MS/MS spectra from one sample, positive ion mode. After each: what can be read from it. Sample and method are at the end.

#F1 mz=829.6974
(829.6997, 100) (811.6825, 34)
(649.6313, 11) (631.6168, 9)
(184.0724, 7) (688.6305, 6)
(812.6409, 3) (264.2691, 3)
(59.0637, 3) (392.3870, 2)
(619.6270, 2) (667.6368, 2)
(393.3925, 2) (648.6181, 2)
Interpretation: Best ion formula, uncertain: C51H93N2O6+. This ion alone may not settle the call. Retention time: 564 s.

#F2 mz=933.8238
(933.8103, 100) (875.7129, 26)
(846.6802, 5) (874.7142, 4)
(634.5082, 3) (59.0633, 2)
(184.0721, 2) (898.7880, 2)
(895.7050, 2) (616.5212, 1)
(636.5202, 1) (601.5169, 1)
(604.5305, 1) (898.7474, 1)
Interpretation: Best ion formula, uncertain: C57H109N2O7+. This ion alone may not settle the call. Retention time: 567 s.

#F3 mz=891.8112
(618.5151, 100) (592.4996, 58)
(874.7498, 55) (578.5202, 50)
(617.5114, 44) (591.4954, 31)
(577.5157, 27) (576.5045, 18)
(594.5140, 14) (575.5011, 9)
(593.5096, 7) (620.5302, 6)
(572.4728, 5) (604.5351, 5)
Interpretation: Best ion formula, uncertain: C55H107N2O6+. This ion alone may not settle the call. Retention time: 571 s.

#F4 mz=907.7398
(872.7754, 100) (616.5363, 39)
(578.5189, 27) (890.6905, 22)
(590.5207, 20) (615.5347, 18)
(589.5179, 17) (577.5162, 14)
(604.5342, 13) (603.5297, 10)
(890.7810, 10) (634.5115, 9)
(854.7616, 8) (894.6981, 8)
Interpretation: Best ion formula, uncertain: C57H99N2O6+. This ion alone may not settle the call. Estimated probability 0.59. Retention time: 571 s.
Peak assignments: 578.5189 C39H66N2O+• | 603.5297 C34H71N2O6+

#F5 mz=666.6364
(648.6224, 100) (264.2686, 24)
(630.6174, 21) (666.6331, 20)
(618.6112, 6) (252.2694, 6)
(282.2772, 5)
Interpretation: Best ion formula, uncertain: C42H84NO4+. This ion alone may not settle the call. Retention time: 599 s.

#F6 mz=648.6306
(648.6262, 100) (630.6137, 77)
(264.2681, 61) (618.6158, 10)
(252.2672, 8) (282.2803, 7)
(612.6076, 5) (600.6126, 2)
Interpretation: The ion is C42H82NO3+. Class: Sphingolipids. Estimated probability 1.00. Retention time: 601 s.
Peak assignments: 252.2672 C17H34N+ | 264.2681 C18H34N+ | 282.2803 C18H36NO+ | 612.6076 C42H78NO+ (loss of 2 H2O) | 618.6158 C41H80NO2+ (loss of CH2O) | 648.6262 precursor

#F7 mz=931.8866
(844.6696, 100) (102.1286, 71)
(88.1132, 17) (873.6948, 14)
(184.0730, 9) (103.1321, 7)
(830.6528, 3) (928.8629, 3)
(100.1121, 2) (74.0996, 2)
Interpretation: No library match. Formula: undetermined. Fragments with one fitting formula: 102.1286 C6H16N+, 88.1132 C5H14N+. Retention time: 611 s.

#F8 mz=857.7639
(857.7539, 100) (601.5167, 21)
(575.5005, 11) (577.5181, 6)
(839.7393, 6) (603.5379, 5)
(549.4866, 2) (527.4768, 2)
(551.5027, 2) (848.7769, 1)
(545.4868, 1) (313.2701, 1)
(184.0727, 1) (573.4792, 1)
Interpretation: Best ion formula, uncertain: C55H101O6+. Retention time: 617 s.
Peak assignments: 549.4866 C35H65O4+ | 551.5027 C35H67O4+ | 575.5005 C37H67O4+ | 577.5181 C37H69O4+ | 601.5167 C39H69O4+ | 603.5379 C39H71O4+ | 857.7539 precursor

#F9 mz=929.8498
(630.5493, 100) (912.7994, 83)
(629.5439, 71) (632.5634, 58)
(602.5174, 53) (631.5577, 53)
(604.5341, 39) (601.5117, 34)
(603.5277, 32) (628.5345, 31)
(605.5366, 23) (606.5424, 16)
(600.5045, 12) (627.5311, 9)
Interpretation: Best ion formula, uncertain: C60H113O6+. Retention time: 628 s.

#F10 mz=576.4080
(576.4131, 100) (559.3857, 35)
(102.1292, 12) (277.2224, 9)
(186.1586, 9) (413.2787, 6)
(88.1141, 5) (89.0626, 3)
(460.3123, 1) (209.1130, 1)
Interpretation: Best ion formula, uncertain: C30H58NO9+. The call may need more than this one scan. Estimated probability 0.55. Retention time: 653 s.
Structure candidates for C30H54O9 [M+NH4]+, most likely first: 0.20 Anapoe-X-114, CC(C)(C)CC(C)(C)c1ccc(OCCOCCOCCOCCOCCOCCOCCOCCO)cc1 | 0.13 CCCCCCCCc1ccc(OCCOCCOCCOCCOCCOCCOCCOCCO)cc1 | 0.67 not listed
Peak assignments: 413.2787 C22H39NO6+• | 559.3857 C30H55O9+ (loss of NH3) | 576.4131 precursor

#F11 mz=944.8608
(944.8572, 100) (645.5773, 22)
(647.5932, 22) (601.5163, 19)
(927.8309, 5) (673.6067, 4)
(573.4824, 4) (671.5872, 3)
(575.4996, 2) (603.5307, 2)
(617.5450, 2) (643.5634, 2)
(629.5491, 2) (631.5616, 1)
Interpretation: Best ion formula, uncertain: C58H115NNaO6+. This ion alone may not settle the call. Estimated probability 0.59. Retention time: 659 s.
Peak assignments: 573.4824 C35H66NaO4+ | 575.4996 C35H68NaO4+ | 601.5163 C37H70NaO4+ | 603.5307 C37H72NaO4+ | 617.5450 C38H74NaO4+ | 629.5491 C39H74NaO4+ | 631.5616 C39H76NaO4+ | 643.5634 C40H76NaO4+ | 645.5773 C40H78NaO4+ | 647.5932 C40H80NaO4+ | 673.6067 C42H82NaO4+ | 927.8309 C58H112NaO6+ (loss of NH3) | 944.8572 precursor

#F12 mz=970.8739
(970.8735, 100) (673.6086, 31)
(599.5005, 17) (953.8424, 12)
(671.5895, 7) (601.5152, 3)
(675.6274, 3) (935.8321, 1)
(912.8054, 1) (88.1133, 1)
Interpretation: The ion is C62H116NO6+. Retention time: 661 s.

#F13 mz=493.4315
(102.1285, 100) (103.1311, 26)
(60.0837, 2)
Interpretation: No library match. Tentative formulas, best first: C30H57N2O3+ 0.11. Fragments with one fitting formula: 102.1285 C6H16N+. Retention time: 673 s.

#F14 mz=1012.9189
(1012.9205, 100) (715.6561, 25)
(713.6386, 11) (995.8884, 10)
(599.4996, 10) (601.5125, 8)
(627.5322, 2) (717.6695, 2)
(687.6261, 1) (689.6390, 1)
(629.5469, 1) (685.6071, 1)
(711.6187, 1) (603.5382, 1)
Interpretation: The ion is C65H122NO6+. Retention time: 681 s.

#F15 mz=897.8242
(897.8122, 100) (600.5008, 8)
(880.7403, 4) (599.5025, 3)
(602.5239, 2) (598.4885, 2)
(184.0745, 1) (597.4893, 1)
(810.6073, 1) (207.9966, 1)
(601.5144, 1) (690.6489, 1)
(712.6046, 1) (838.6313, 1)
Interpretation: Best ion formula, uncertain: C57H110NaO5+. This ion alone may not settle the call. Retention time: 687 s.

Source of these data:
Organism or sample type: Mus musculus
Run details: enos background: +/+; health: diabetic; material: sciatic nerve; genotype: db/db
Study: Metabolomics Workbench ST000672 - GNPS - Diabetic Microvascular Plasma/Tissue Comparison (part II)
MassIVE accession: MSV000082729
